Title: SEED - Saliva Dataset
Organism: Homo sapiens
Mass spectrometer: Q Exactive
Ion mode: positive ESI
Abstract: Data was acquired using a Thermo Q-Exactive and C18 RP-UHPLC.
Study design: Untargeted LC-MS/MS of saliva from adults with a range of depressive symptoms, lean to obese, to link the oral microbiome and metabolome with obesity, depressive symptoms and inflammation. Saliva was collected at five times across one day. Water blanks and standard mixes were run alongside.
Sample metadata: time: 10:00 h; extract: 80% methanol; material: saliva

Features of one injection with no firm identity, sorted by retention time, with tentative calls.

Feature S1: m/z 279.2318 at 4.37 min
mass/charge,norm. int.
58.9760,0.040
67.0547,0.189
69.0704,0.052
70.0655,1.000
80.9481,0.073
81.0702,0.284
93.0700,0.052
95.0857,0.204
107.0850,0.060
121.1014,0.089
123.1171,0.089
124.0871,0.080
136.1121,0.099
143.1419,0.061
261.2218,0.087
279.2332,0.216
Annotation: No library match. No confident formula. Small ions: 123.1171 C9H15+, 121.1014 C9H13+, 107.0850 C8H11+, 95.0857 C7H11+, 93.0700 C7H9+, 81.0702 C6H9+, 70.0655 C4H8N+, 69.0704 C5H9+, 67.0547 C5H7+.

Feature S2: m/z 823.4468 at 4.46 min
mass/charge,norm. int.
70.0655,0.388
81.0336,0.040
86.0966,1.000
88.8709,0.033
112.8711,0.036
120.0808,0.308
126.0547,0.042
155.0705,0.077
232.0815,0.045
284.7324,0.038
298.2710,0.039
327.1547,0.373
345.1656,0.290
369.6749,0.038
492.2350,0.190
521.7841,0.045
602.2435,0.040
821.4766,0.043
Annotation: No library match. No confident formula. Small ions: 155.0705 C8H11O3+, 120.0808 C8H10N+, 86.0966 C5H12N+, 70.0655 C4H8N+.

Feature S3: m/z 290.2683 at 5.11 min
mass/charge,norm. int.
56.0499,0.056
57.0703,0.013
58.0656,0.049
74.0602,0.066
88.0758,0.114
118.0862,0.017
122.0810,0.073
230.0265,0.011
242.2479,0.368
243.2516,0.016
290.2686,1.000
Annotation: C16H36NO3+; most likely C16H35NO3 as [M+H]+. No structure assigned. Confidence 0.90.
Peak assignments: m/z 56.0499 C3H6N+; m/z 58.0656 C3H8N+; m/z 74.0602 C3H8NO+; m/z 88.0758 C4H10NO+; m/z 118.0862 C5H12NO2+; m/z 122.0810 C4H12NO3+; m/z 242.2479 C15H32NO+ loss of CH4O2; m/z 290.2686 C16H36NO3+ (precursor)
Chance of each structure for C16H35NO3 [M+H]+: N,N-bis(2-hydroxyethyl)dodecan-1-amine oxide, CCCCCCCCCCCC[N+]([O-])(CCO)CCO (0.49); other (0.51)

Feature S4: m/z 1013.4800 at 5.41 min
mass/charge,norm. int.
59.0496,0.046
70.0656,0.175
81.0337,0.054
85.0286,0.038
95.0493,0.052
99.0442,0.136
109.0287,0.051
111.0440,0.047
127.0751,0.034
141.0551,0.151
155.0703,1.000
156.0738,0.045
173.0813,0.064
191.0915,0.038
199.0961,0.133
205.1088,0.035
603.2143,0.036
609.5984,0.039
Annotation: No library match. No confident formula. Small ions: 155.0703 C8H11O3+, 141.0551 C7H9O3+, 109.0287 C6H5O2+, 99.0442 C5H7O2+, 95.0493 C6H7O+, 81.0337 C5H5O+, 70.0656 C4H8N+.

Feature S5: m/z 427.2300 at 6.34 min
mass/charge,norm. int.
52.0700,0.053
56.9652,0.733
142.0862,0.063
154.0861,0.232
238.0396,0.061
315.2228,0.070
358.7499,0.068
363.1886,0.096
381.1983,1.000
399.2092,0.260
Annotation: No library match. No confident formula. Small ions: 154.0861 C8H12NO2+, 142.0862 C7H12NO2+.

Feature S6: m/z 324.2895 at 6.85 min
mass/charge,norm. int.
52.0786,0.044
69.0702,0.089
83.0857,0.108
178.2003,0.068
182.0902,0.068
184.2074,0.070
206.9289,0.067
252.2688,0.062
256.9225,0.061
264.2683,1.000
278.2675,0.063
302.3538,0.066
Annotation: Likely the lipid Cer 20:1;O2 (C20H39NO3, [M+H-H2O]+). Confidence 0.77.
Peak assignments: m/z 69.0702 C5H9+; m/z 83.0857 C6H11+; m/z 252.2688 C17H34N+ loss of C3H4O2; m/z 264.2683 C18H34N+ loss of C2H4O2

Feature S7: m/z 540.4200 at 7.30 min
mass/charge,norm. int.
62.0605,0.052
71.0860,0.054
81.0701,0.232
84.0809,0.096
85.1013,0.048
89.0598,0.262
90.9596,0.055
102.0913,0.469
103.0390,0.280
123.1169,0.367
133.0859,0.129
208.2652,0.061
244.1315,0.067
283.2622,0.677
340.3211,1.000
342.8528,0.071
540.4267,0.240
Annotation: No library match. No confident formula. Small ions: 133.0859 C6H13O3+, 123.1169 C9H15+, 103.0390 C4H7O3+, 102.0913 C5H12NO+, 89.0598 C4H9O2+, 84.0809 C5H10N+, 81.0701 C6H9+, 71.0860 C5H11+, 62.0605 C2H8NO+.

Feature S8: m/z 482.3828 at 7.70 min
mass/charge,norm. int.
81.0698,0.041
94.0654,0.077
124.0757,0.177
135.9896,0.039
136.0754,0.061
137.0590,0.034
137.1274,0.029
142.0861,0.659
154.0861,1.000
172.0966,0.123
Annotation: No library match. Ranked ion formulas (unconfirmed): C28H52NO5+ (score 0.87, explains 86%). Assuming C28H52NO5+: fragments: 172.0966 C8H14NO3+, 154.0861 C8H12NO2+, 142.0861 C7H12NO2+, 136.0754 C8H10NO+, 124.0757 C7H10NO+, 94.0654 C6H8N+, 81.0698 C6H9+.

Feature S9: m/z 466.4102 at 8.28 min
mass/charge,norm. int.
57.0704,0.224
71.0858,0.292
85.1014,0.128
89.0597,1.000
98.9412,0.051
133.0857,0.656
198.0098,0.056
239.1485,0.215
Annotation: [M+NH4]+ of C25H52O6; a weak lead is CCCCCCCCCCCCCCCOCCOCCOCCOCCOCCO or something close to it. Likely class: Organooxygen compounds. Confidence 0.57.
Peak assignments: m/z 57.0704 C4H9+; m/z 71.0858 C5H11+; m/z 85.1014 C6H13+; m/z 239.1485 C10H23O6+
Chance of each structure for C25H52O6 [M+NH4]+: CCCCCCCCCCCCCCCOCCOCCOCCOCCOCCO (0.57); other (0.43)

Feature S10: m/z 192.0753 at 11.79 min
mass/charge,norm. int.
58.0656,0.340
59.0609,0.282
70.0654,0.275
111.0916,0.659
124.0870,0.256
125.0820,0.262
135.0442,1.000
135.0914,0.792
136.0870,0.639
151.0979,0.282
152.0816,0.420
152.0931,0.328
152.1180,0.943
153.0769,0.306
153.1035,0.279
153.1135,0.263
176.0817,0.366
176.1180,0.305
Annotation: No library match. No confident formula. Small ions: 152.0816 C7H10N3O+, 136.0870 C7H10N3+, 124.0870 C6H10N3+, 111.0916 C6H11N2+, 70.0654 C4H8N+, 59.0609 C2H7N2+, 58.0656 C3H8N+.

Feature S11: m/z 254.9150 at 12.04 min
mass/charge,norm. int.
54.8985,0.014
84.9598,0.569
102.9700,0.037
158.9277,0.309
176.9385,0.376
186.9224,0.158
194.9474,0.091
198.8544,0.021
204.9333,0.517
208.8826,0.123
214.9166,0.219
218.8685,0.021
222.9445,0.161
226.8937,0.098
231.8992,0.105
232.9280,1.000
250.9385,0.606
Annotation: Likely inorganic or metal-containing ion. Confidence 0.80.
